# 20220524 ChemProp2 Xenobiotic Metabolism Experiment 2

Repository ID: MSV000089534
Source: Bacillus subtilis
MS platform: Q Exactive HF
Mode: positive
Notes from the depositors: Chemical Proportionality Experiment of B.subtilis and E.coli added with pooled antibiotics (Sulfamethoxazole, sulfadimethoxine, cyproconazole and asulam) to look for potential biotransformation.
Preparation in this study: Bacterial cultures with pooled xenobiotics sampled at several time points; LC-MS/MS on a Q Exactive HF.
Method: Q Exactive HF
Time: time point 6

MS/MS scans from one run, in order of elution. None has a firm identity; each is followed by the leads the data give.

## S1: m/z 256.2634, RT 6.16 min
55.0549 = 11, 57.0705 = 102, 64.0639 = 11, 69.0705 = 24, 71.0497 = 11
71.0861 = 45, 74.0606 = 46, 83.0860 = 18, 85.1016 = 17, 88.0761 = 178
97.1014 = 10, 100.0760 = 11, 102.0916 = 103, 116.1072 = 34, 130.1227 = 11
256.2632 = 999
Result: [M+H]+ of C16H33NO; probably Palmitamide, CCCCCCCCCCCCCCCC(N)=O or a near isomer. Likely class: Fatty Acyls.
Candidates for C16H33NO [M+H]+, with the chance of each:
- 0.88 Palmitamide, CCCCCCCCCCCCCCCC(N)=O
- 0.12 something else

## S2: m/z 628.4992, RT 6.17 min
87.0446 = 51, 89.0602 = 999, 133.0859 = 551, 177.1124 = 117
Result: Tentatively CCCCCCCCCCCCCCOCCOCCOCCOCCOCCOCCOCCOCCOCCO or a related isomer (C32H66O10, [M+NH4]+). Likely class: Organooxygen compounds.
Candidates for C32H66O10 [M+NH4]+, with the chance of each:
- 0.66 CCCCCCCCCCCCCCOCCOCCOCCOCCOCCOCCOCCOCCOCCO
- 0.34 something else

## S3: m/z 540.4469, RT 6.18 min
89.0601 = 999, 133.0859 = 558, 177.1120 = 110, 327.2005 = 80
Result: Tentatively CCCCCCCCCCCCCCOCCOCCOCCOCCOCCOCCOCCO or a related isomer (C28H58O8, [M+NH4]+).
Candidates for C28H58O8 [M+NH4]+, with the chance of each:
- 0.60 CCCCCCCCCCCCCCOCCOCCOCCOCCOCCOCCOCCO
- 0.40 something else

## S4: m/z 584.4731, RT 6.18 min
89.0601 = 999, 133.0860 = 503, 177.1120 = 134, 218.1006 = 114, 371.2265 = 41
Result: Tentatively CCCCCCCCCCCCCCOCCOCCOCCOCCOCCOCCOCCOCCO or a related isomer (C30H62O9, [M+NH4]+).
Candidates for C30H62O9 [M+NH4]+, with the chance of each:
- 0.60 CCCCCCCCCCCCCCOCCOCCOCCOCCOCCOCCOCCOCCO
- 0.40 something else

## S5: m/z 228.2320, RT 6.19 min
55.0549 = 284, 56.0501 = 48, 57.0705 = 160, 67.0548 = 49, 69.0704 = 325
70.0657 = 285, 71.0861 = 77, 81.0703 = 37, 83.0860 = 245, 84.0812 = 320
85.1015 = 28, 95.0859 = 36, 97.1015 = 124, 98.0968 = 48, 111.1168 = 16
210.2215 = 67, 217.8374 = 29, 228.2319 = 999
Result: Precursor loses H2O to 210.2215. Ion C14H30NO+, likely [M+H]+ of C14H29NO; structure open.

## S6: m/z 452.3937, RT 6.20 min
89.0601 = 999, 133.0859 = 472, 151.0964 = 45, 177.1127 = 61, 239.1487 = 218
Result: [M+NH4]+ of C24H50O6; probably CCCCCCCCCCCCCCOCCOCCOCCOCCOCCO or a near isomer. Likely class: Organooxygen compounds.
Candidates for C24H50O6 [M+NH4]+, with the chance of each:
- 0.74 CCCCCCCCCCCCCCOCCOCCOCCOCCOCCO
- 0.26 something else

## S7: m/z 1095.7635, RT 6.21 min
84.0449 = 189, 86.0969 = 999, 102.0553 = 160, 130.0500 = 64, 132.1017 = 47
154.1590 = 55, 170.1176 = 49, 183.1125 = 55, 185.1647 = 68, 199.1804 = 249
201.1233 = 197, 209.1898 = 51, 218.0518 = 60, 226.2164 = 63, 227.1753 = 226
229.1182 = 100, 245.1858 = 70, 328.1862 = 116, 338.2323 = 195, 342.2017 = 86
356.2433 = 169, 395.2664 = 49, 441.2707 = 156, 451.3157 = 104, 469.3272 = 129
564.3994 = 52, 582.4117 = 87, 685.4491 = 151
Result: Ion formula probably C56H103N8O13+.

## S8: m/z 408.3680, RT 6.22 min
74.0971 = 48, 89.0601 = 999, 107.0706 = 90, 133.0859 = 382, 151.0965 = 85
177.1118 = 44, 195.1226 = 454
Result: Tentatively 2-[2-[2-(2-tetradecoxyethoxy)ethoxy]ethoxy]ethanol, CCCCCCCCCCCCCCOCCOCCOCCOCCO or a related isomer (C22H46O5, [M+NH4]+). Likely class: Organooxygen compounds.
Candidates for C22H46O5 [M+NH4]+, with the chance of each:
- 0.65 2-[2-[2-(2-tetradecoxyethoxy)ethoxy]ethoxy]ethanol, CCCCCCCCCCCCCCOCCOCCOCCOCCO
- 0.35 something else

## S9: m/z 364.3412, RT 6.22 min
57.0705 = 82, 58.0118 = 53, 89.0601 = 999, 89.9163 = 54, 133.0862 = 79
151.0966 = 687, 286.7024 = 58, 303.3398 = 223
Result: Tentatively 2-[2-(2-tetradecoxyethoxy)ethoxy]ethanol, CCCCCCCCCCCCCCOCCOCCOCCO or a related isomer (C20H42O4, [M+NH4]+).
Candidates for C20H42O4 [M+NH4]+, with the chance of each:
- 0.57 2-[2-(2-tetradecoxyethoxy)ethoxy]ethanol, CCCCCCCCCCCCCCOCCOCCOCCO
- 0.43 something else

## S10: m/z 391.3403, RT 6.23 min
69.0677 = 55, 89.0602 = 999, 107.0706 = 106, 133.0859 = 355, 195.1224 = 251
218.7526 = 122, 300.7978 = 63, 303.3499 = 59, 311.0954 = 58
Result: [M+H]+ of C22H46O5; probably 2-[2-[2-(2-tetradecoxyethoxy)ethoxy]ethoxy]ethanol, CCCCCCCCCCCCCCOCCOCCOCCOCCO or a near isomer. Likely class: Organooxygen compounds.
Candidates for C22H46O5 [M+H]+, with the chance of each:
- 0.71 2-[2-[2-(2-tetradecoxyethoxy)ethoxy]ethoxy]ethanol, CCCCCCCCCCCCCCOCCOCCOCCOCCO
- 0.29 something else

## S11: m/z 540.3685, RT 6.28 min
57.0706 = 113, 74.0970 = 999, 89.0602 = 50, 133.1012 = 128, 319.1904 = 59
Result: Ion formula probably C33H50NO5+. This spectrum alone may not be enough to confirm it.
Candidates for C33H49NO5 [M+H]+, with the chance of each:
- 0.14 Phe-DCA, CC(CCC(=O)NC(Cc1ccccc1)C(=O)O)C1CCC2C3CCC4CC(O)CCC4(C)C3CC(O)C12C
- 0.86 something else

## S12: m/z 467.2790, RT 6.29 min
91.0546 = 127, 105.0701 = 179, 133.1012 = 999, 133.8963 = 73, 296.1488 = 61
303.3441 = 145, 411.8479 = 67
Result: Ion formula probably C29H39O5+.
Candidates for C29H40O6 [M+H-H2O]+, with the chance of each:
- 0.23 CCCc1ccc(C2OC(C(O)CO)C3OC(c4ccc(CCC)cc4)OC(CCC)C3O2)cc1
- 0.77 something else

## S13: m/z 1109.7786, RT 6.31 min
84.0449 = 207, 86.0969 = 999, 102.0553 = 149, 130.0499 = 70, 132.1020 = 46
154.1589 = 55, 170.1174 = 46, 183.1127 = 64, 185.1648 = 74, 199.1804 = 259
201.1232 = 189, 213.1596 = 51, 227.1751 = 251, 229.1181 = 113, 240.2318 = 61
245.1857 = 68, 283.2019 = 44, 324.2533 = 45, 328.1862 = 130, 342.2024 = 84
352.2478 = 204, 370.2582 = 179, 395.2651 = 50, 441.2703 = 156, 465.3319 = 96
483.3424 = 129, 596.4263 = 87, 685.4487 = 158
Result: Ion C57H105N8O13+, likely [M+NH4]+ of C57H101N7O13; structure open. Likely class: Peptidomimetics.

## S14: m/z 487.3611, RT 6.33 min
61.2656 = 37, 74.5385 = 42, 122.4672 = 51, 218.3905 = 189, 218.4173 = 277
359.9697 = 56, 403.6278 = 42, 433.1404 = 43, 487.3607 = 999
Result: Ion formula probably C25H52NaO7+. This ion alone may not settle the call.

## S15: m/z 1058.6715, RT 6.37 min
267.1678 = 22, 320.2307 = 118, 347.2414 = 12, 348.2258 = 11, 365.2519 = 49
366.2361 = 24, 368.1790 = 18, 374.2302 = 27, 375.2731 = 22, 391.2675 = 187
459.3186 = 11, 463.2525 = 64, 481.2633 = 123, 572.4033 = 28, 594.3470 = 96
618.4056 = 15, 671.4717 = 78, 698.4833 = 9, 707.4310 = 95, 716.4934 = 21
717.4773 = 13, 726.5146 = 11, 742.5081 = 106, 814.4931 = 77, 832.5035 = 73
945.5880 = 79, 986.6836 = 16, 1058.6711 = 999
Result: Ion C53H93N7NaO13+, likely [M+Na]+ of C53H93N7O13; structure open. Likely class: Peptidomimetics.
Candidates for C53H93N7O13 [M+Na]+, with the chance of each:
- 0.30 Surfactin C, CC(C)CCCCCCCCCC1CC(O)=NC(CCC(=O)O)C(O)=NC(CC(C)C)C(O)=NC(CC(C)C)C(O)=NC(C(C)C)C(O)=NC(CC(=O)O)C(O)=NC(CC(C)C)C(O)=NC(CC(C)C)C(=O)O1
- 0.10 CC(C)CCCCCCCCCCC1OC(=O)C(CC(C)C)NC(=O)C(CC(C)C)NC(=O)C(CC(=O)O)NC(=O)C(C(C)C)NC(=O)C(CC(C)C)NC(=O)C(CC(C)C)NC(=O)C(CCC(=O)O)NC1=O
- 0.10 CCCCCCCCCCCCC1CC(=O)NC(CCC(=O)O)C(=O)NC(CC(C)C)C(=O)NC(CC(C)C)C(=O)NC(C(C)C)C(=O)NC(CC(=O)O)C(=O)NC(CC(C)C)C(=O)NC(CC(C)C)C(=O)O1
- 0.06 CCC(C)CCCCCCCCC1CC(O)=NC(CCC(=O)O)C(O)=NC(CC(C)C)C(O)=NC(CC(C)C)C(O)=NC(C(C)C)C(O)=NC(CC(=O)O)C(O)=NC(CC(C)C)C(O)=NC(CC(C)C)C(=O)O1
- 0.06 CCC(C)CCCCCCCCC1CC(=O)NC(CCC(=O)O)C(=O)NC(CC(C)C)C(=O)NC(CC(C)C)C(=O)NC(C(C)C)C(=O)NC(CC(=O)O)C(=O)NC(CC(C)C)C(=O)NC(C(C)CC)C(=O)O1
- 0.38 something else

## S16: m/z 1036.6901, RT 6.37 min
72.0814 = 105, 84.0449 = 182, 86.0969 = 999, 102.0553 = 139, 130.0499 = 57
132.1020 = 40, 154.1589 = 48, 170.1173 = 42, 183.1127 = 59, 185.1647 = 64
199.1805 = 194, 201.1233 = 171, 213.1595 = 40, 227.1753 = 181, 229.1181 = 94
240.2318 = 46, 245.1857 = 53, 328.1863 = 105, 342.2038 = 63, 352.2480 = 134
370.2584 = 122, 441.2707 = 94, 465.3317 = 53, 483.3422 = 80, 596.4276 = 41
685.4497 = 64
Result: Ion C53H94N7O13+, likely [M+H]+ of C53H93N7O13; structure open.
Candidates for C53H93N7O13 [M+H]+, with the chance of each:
- 0.30 Surfactin C, CC(C)CCCCCCCCCC1CC(O)=NC(CCC(=O)O)C(O)=NC(CC(C)C)C(O)=NC(CC(C)C)C(O)=NC(C(C)C)C(O)=NC(CC(=O)O)C(O)=NC(CC(C)C)C(O)=NC(CC(C)C)C(=O)O1
- 0.15 CCCCCCCCCCCCC1CC(=O)NC(CCC(=O)O)C(=O)NC(CC(C)C)C(=O)NC(CC(C)C)C(=O)NC(C(C)C)C(=O)NC(CC(=O)O)C(=O)NC(CC(C)C)C(=O)NC(CC(C)C)C(=O)O1
- 0.07 CC(C)CCCCCCCCCCC1OC(=O)C(CC(C)C)NC(=O)C(CC(C)C)NC(=O)C(CC(=O)O)NC(=O)C(C(C)C)NC(=O)C(CC(C)C)NC(=O)C(CC(C)C)NC(=O)C(CCC(=O)O)NC1=O
- 0.06 CCC(C)CCCCCCCCC1CC(O)=NC(CCC(=O)O)C(O)=NC(CC(C)C)C(O)=NC(CC(C)C)C(O)=NC(C(C)C)C(O)=NC(CC(=O)O)C(O)=NC(CC(C)C)C(O)=NC(CC(C)C)C(=O)O1
- 0.05 CCC(C)CCCCCCCCC1CC(=O)NC(CCC(=O)O)C(=O)NC(CC(C)C)C(=O)NC(CC(C)C)C(=O)NC(C(C)C)C(=O)NC(CC(=O)O)C(=O)NC(CC(C)C)C(=O)NC(C(C)CC)C(=O)O1
- 0.37 something else

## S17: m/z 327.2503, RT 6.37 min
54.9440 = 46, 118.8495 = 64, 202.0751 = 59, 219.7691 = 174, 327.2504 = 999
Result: Ion formula C17H36NaO4+; adduct and structure open. This ion alone may not settle the call.

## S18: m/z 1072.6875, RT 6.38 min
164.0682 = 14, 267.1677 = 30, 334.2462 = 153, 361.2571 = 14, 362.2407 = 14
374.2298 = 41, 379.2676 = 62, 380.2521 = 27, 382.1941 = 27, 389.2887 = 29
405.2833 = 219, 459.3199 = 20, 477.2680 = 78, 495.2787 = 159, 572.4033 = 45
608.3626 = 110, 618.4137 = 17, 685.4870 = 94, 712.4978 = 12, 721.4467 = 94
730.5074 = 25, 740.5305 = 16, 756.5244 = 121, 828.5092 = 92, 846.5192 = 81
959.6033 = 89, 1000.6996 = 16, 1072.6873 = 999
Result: Tentatively CC(C)CCCCCCCCCCC1CC(O)=NC(CCC(=O)O)C(O)=NC(CC(C)C)C(O)=NC(CC(C)C)C(O)=NC(CC(C)C)C(O)=NC(CC(=O)O)C(O)=NC(CC(C)C)C(O)=NC(C(C)C)C(=O)O1 or a related isomer (C54H95N7O13, [M+Na]+).

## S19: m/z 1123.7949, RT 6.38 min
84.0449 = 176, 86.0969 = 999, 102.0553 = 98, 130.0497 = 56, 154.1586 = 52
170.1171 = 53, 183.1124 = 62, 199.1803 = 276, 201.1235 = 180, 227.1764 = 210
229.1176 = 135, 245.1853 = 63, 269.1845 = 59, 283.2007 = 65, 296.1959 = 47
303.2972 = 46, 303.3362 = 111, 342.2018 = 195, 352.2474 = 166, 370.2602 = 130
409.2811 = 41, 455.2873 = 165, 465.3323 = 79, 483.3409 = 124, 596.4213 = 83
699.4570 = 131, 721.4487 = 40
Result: Ion C58H107N8O13+, likely [M+NH4]+ of C58H103N7O13; structure open.
